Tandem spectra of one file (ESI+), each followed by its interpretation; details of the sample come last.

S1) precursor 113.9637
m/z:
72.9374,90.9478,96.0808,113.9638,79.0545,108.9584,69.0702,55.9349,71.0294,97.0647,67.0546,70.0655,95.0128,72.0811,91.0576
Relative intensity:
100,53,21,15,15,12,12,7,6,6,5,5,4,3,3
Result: Likely iron adduct ion: FeC2H4NO+. This scan alone may not settle the call. Retention 21 s.

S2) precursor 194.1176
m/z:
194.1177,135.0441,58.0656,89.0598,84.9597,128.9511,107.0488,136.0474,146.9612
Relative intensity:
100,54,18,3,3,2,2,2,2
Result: Tentatively (4-carboxyphenyl)methyl-trimethylazanium, C[N+](C)(C)Cc1ccc(C(=O)O)cc1 (C11H16NO2, [M]+). Retention 9 s.
Chance of each structure for C11H16NO2 [M]+: (4-carboxyphenyl)methyl-trimethylazanium, C[N+](C)(C)Cc1ccc(C(=O)O)cc1: 0.57 | (3-carboxyphenyl)methyl-trimethylazanium, C[N+](C)(C)Cc1cccc(C(=O)O)c1: 0.06 | other: 0.37
Annotated peaks: m/z 58.0656 C3H8N+ (loss of C8H8O2) | m/z 107.0488 C7H7O+ (loss of C4H9NO) | m/z 135.0441 C8H7O2+ (loss of C3H9N) | m/z 194.1177 C11H16NO2+ (precursor)

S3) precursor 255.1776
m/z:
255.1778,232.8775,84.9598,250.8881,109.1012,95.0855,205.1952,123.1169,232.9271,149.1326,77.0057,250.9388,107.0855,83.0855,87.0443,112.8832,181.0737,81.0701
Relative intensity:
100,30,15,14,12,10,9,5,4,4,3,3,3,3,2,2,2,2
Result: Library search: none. No confident formula. By mass alone: 149.1326 C11H17+, 123.1169 C9H15+, 109.1012 C8H13+, 107.0855 C8H11+, 95.0855 C7H11+, 83.0855 C6H11+, 81.0701 C6H9+. Retention 22 s.

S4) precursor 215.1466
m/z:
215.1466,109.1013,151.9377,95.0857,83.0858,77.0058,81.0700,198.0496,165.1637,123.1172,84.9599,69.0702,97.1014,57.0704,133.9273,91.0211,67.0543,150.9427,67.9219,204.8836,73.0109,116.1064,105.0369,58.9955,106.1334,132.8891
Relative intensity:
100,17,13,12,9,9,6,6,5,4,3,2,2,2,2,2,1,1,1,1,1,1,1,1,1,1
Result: Best ion formula, uncertain: C12H23OS+. Retention 9 s.
Annotated peaks: m/z 57.0704 C4H9+ (loss of C8H14OS) | m/z 58.9955 C2H3S+ (loss of C10H20O) | m/z 67.0543 C5H7+ (loss of C7H16OS) | m/z 69.0702 C5H9+ (loss of C7H14OS) | m/z 73.0109 C3H5S+ (loss of C9H18O) | m/z 77.0058 C2H5OS+ (loss of C10H18) | m/z 81.0700 C6H9+ (loss of C6H14OS) | m/z 83.0858 C6H11+ (loss of C6H12OS) | m/z 91.0211 C3H7OS+ (loss of C9H16) | m/z 95.0857 C7H11+ (loss of C5H12OS) | m/z 97.1014 C7H13+ (loss of C5H10OS) | m/z 105.0369 C4H9OS+ (loss of C8H14) | m/z 109.1013 C8H13+ (loss of C4H10OS) | m/z 123.1172 C9H15+ (loss of C3H8OS) | m/z 165.1637 C12H21+ (loss of H2OS) | m/z 215.1466 C12H23OS+ (precursor)

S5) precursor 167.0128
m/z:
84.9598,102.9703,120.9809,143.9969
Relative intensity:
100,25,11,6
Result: Likely calcium adduct ion: CaC5H7N2O2+. Retention 12 s.

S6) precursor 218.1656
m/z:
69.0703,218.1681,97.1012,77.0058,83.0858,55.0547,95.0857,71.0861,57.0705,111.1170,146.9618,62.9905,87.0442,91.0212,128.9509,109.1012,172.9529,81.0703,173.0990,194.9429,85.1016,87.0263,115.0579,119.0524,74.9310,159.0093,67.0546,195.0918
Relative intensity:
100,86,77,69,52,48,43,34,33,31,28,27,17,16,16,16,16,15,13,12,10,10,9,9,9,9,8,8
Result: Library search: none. No confident formula. By mass alone: 111.1170 C8H15+, 109.1012 C8H13+, 97.1012 C7H13+, 95.0857 C7H11+, 85.1016 C6H13+, 83.0858 C6H11+, 81.0703 C6H9+, 71.0861 C5H11+, 69.0703 C5H9+, 67.0546 C5H7+, 57.0705 C4H9+, 55.0547 C4H7+. Retention 22 s.

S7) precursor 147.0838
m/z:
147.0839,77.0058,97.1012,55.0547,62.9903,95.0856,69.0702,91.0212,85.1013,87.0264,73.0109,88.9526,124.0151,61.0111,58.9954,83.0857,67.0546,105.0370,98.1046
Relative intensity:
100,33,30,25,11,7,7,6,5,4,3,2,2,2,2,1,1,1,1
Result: C7H15OS+; most likely C7H14OS as [M+H]+. No structure assigned. Retention 19 s.
Annotated peaks: m/z 55.0547 C4H7+ (loss of C3H8OS) | m/z 58.9954 C2H3S+ (loss of C5H12O) | m/z 61.0111 C2H5S+ (loss of C5H10O) | m/z 62.9903 CH3OS+ (loss of C6H12) | m/z 67.0546 C5H7+ (loss of C2H8OS) | m/z 69.0702 C5H9+ (loss of C2H6OS) | m/z 73.0109 C3H5S+ (loss of C4H10O) | m/z 77.0058 C2H5OS+ (loss of C5H10) | m/z 83.0857 C6H11+ (loss of CH4OS) | m/z 85.1013 C6H13+ (loss of CH2OS) | m/z 87.0264 C4H7S+ (loss of C3H8O) | m/z 91.0212 C3H7OS+ (loss of C4H8) | m/z 95.0856 C7H11+ (loss of H4OS) | m/z 97.1012 C7H13+ (loss of H2OS) | m/z 147.0839 C7H15OS+ (precursor)

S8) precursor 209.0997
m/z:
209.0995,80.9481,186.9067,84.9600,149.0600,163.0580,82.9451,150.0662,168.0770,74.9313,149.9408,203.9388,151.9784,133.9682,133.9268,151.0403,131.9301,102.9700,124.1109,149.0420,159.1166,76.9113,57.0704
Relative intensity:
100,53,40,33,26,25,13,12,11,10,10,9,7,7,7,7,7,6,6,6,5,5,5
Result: Best ion formula, uncertain: C12H17OS+. The call may need more than this one scan. Much of the strong signal is not assigned to this ion. Retention 12 s.

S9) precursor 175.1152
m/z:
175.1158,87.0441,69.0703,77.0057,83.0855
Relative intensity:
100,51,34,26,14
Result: C9H19OS+; most likely C9H18OS as [M+H]+. No structure assigned. Retention 7 s.
Chance of each structure for C9H18OS [M+H]+: 1-ethenylsulfinylheptane, C=CS(=O)CCCCCCC: 0.08 | 3-butylthiane 1-oxide, CCCCC1CCCS(=O)C1: 0.05 | other: 0.87
Annotated peaks: m/z 69.0703 C5H9+ (loss of C4H10OS) | m/z 77.0057 C2H5OS+ (loss of C7H14) | m/z 83.0855 C6H11+ (loss of C3H8OS) | m/z 175.1158 C9H19OS+ (precursor)

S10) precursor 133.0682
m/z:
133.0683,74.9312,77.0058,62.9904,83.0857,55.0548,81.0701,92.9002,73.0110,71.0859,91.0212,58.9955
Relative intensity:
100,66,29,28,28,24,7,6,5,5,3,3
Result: Best ion formula, uncertain: C6H13OS+. Retention 23 s.
Chance of each structure for C6H12OS [M+H]+: 1-sulfinylhexane, CCCCCC=S=O: 0.09 | 3-methyl-1-sulfinylpentane, CCC(C)CC=S=O: 0.04 | other: 0.87
Annotated peaks: m/z 55.0548 C4H7+ (loss of C2H6OS) | m/z 58.9955 C2H3S+ (loss of C4H10O) | m/z 62.9904 CH3OS+ (loss of C5H10) | m/z 71.0859 C5H11+ (loss of CH2OS) | m/z 73.0110 C3H5S+ (loss of C3H8O) | m/z 77.0058 C2H5OS+ (loss of C4H8) | m/z 81.0701 C6H9+ (loss of H4OS) | m/z 83.0857 C6H11+ (loss of H2OS) | m/z 91.0212 C3H7OS+ (loss of C3H6) | m/z 133.0683 C6H13OS+ (precursor)

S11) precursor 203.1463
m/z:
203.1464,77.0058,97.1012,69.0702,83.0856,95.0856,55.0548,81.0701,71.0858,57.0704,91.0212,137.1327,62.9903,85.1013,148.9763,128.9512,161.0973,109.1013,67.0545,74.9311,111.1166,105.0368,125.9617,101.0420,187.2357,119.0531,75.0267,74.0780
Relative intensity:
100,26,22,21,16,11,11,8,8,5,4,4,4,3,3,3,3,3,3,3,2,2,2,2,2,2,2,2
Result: C11H23OS+; most likely C11H22OS as [M+H]+. No structure assigned. Retention 8 s.
Annotated peaks: m/z 55.0548 C4H7+ (loss of C7H16OS) | m/z 57.0704 C4H9+ (loss of C7H14OS) | m/z 62.9903 CH3OS+ (loss of C10H20) | m/z 67.0545 C5H7+ (loss of C6H16OS) | m/z 69.0702 C5H9+ (loss of C6H14OS) | m/z 71.0858 C5H11+ (loss of C6H12OS) | m/z 75.0267 C3H7S+ (loss of C8H16O) | m/z 77.0058 C2H5OS+ (loss of C9H18) | m/z 81.0701 C6H9+ (loss of C5H14OS) | m/z 83.0856 C6H11+ (loss of C5H12OS) | m/z 85.1013 C6H13+ (loss of C5H10OS) | m/z 91.0212 C3H7OS+ (loss of C8H16) | m/z 95.0856 C7H11+ (loss of C4H12OS) | m/z 97.1012 C7H13+ (loss of C4H10OS) | m/z 101.0420 C5H9S+ (loss of C6H14O) | m/z 105.0368 C4H9OS+ (loss of C7H14) | m/z 109.1013 C8H13+ (loss of C3H10OS) | m/z 111.1166 C8H15+ (loss of C3H8OS) | m/z 119.0531 C5H11OS+ (loss of C6H12) | m/z 137.1327 C10H17+ (loss of CH6OS) | m/z 203.1464 C11H23OS+ (precursor)

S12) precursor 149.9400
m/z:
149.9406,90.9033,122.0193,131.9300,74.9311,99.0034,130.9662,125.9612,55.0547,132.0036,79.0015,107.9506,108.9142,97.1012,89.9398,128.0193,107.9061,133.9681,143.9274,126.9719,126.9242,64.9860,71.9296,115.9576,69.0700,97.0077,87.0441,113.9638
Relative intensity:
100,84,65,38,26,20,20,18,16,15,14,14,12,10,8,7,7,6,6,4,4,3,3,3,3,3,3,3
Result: Reads as inorganic or metal-containing ion. Retention 21 s.

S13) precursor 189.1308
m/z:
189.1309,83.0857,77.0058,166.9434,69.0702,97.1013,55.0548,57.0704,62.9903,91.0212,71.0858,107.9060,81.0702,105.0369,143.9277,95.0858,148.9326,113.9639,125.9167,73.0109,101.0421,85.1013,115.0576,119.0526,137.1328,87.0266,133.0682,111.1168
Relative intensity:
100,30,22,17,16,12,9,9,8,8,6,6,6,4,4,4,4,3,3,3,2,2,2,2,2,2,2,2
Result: C10H21OS+; most likely C10H20OS as [M+H]+. No structure assigned. Retention 14 s.
Annotated peaks: m/z 55.0548 C4H7+ (loss of C6H14OS) | m/z 57.0704 C4H9+ (loss of C6H12OS) | m/z 62.9903 CH3OS+ (loss of C9H18) | m/z 69.0702 C5H9+ (loss of C5H12OS) | m/z 71.0858 C5H11+ (loss of C5H10OS) | m/z 73.0109 C3H5S+ (loss of C7H16O) | m/z 77.0058 C2H5OS+ (loss of C8H16) | m/z 81.0702 C6H9+ (loss of C4H12OS) | m/z 83.0857 C6H11+ (loss of C4H10OS) | m/z 85.1013 C6H13+ (loss of C4H8OS) | m/z 87.0266 C4H7S+ (loss of C6H14O) | m/z 91.0212 C3H7OS+ (loss of C7H14) | m/z 95.0858 C7H11+ (loss of C3H10OS) | m/z 97.1013 C7H13+ (loss of C3H8OS) | m/z 101.0421 C5H9S+ (loss of C5H12O) | m/z 105.0369 C4H9OS+ (loss of C6H12) | m/z 111.1168 C8H15+ (loss of C2H6OS) | m/z 115.0576 C6H11S+ (loss of C4H10O) | m/z 119.0526 C5H11OS+ (loss of C5H10) | m/z 133.0682 C6H13OS+ (loss of C4H8) | m/z 137.1328 C10H17+ (loss of H4OS) | m/z 189.1309 C10H21OS+ (precursor)

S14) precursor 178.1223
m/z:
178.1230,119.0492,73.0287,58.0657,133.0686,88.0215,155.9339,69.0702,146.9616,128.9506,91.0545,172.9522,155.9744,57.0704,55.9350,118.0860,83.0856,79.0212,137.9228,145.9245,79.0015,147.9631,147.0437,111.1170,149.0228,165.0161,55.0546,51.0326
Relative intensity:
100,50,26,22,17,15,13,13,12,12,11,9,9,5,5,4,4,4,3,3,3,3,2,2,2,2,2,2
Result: Composition C11H16NO+; not identified further. Retention 20 s.

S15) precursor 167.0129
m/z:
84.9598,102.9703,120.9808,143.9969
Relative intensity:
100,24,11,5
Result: Likely calcium adduct ion: CaC5H7N2O2+. Retention 22 s.

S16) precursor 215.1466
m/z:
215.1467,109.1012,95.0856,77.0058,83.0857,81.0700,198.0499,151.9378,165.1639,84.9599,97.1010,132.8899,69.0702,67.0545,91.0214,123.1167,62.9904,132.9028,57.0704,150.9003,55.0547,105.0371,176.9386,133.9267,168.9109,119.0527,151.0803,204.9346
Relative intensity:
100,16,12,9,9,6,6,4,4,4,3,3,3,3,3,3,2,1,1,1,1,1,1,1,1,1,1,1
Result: Best ion formula, uncertain: C12H23OS+. The call may need more than this one scan. Retention 19 s.
Annotated peaks: m/z 55.0547 C4H7+ (loss of C8H16OS) | m/z 57.0704 C4H9+ (loss of C8H14OS) | m/z 62.9904 CH3OS+ (loss of C11H20) | m/z 67.0545 C5H7+ (loss of C7H16OS) | m/z 69.0702 C5H9+ (loss of C7H14OS) | m/z 77.0058 C2H5OS+ (loss of C10H18) | m/z 81.0700 C6H9+ (loss of C6H14OS) | m/z 83.0857 C6H11+ (loss of C6H12OS) | m/z 91.0214 C3H7OS+ (loss of C9H16) | m/z 95.0856 C7H11+ (loss of C5H12OS) | m/z 97.1010 C7H13+ (loss of C5H10OS) | m/z 105.0371 C4H9OS+ (loss of C8H14) | m/z 109.1012 C8H13+ (loss of C4H10OS) | m/z 119.0527 C5H11OS+ (loss of C7H12) | m/z 123.1167 C9H15+ (loss of C3H8OS) | m/z 165.1639 C12H21+ (loss of H2OS) | m/z 215.1467 C12H23OS+ (precursor)

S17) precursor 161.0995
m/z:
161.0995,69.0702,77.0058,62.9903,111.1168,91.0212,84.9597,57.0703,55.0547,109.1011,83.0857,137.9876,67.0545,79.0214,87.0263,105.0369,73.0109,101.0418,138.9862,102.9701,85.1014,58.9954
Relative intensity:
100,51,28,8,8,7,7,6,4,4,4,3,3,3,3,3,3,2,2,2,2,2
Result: C8H17OS+; most likely C8H16OS as [M+H]+. No structure assigned. Retention 11 s.
Chance of each structure for C8H16OS [M+H]+: 1-sulfinyloctane, CCCCCCCC=S=O: 0.14 | 3-butyl-1-oxido-2,3,4,5-tetrahydrothiophen-1-ium, CCCCC1CC[S+]([O-])C1: 0.04 | 2,4,6-trimethylthiane 1-oxide, CC1CC(C)S(=O)C(C)C1: 0.04 | other: 0.78
Annotated peaks: m/z 55.0547 C4H7+ (loss of C4H10OS) | m/z 57.0703 C4H9+ (loss of C4H8OS) | m/z 62.9903 CH3OS+ (loss of C7H14) | m/z 67.0545 C5H7+ (loss of C3H10OS) | m/z 69.0702 C5H9+ (loss of C3H8OS) | m/z 73.0109 C3H5S+ (loss of C5H12O) | m/z 77.0058 C2H5OS+ (loss of C6H12) | m/z 79.0214 C2H7OS+ (loss of C6H10) | m/z 83.0857 C6H11+ (loss of C2H6OS) | m/z 87.0263 C4H7S+ (loss of C4H10O) | m/z 91.0212 C3H7OS+ (loss of C5H10) | m/z 101.0418 C5H9S+ (loss of C3H8O) | m/z 105.0369 C4H9OS+ (loss of C4H8) | m/z 109.1011 C8H13+ (loss of H4OS) | m/z 111.1168 C8H15+ (loss of H2OS) | m/z 161.0995 C8H17OS+ (precursor)

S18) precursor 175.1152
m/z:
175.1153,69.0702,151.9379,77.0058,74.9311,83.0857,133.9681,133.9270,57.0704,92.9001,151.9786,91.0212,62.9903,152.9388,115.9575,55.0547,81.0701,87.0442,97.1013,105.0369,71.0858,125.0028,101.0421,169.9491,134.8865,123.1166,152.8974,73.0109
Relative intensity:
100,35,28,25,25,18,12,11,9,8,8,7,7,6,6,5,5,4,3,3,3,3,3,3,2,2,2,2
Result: Best ion formula, uncertain: C9H19OS+. Retention 18 s.
Chance of each structure for C9H18OS [M+H]+: CCCCCCCCC=S=O (in silico): 0.13 | other: 0.87
Annotated peaks: m/z 55.0547 C4H7+ (loss of C5H12OS) | m/z 57.0704 C4H9+ (loss of C5H10OS) | m/z 62.9903 CH3OS+ (loss of C8H16) | m/z 69.0702 C5H9+ (loss of C4H10OS) | m/z 71.0858 C5H11+ (loss of C4H8OS) | m/z 73.0109 C3H5S+ (loss of C6H14O) | m/z 77.0058 C2H5OS+ (loss of C7H14) | m/z 81.0701 C6H9+ (loss of C3H10OS) | m/z 83.0857 C6H11+ (loss of C3H8OS) | m/z 91.0212 C3H7OS+ (loss of C6H12) | m/z 97.1013 C7H13+ (loss of C2H6OS) | m/z 101.0421 C5H9S+ (loss of C4H10O) | m/z 105.0369 C4H9OS+ (loss of C5H10) | m/z 123.1166 C9H15+ (loss of H4OS) | m/z 175.1153 C9H19OS+ (precursor)

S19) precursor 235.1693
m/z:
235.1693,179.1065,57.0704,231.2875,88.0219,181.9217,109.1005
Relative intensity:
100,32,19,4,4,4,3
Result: [M+H]+ of C15H22O2, probably 3,5-Ditert-butyl-4-hydroxybenzaldehyde, CC(C)(C)c1cc(C=O)cc(C(C)(C)C)c1O. Retention 4 s.
Chance of each structure for C15H22O2 [M+H]+: 3,5-Ditert-butyl-4-hydroxybenzaldehyde, CC(C)(C)c1cc(C=O)cc(C(C)(C)C)c1O: 0.79 | 3,5-Di-tert-butylsalicylaldehyde, CC(C)(C)c1cc(C=O)c(O)c(C(C)(C)C)c1: 0.09 | other: 0.12
Annotated peaks: m/z 57.0704 C4H9+ (piece *C(C)(C)C) | m/z 109.1005 C8H13+ (loss of C7H10O2) | m/z 179.1065 C11H15O2+ (piece *c1cc(C=O)cc(C(C)(C)C)c1O) | m/z 235.1693 C15H23O2+ (precursor)

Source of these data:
Acquired on: Q Exactive
Run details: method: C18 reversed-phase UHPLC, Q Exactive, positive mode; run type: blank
Data set: EMP 500 Metabolomics
